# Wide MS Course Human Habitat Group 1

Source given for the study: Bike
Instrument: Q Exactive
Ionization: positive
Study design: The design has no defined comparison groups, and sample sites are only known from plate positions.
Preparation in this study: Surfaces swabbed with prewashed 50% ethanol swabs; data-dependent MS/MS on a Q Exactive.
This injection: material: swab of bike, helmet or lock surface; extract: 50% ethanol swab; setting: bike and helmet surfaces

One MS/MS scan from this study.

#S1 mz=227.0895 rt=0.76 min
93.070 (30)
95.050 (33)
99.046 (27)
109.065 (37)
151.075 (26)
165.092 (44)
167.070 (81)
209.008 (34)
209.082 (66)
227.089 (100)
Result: Tentative composition C9H16NaO5+. Another ion of the same compound would help confirm this.
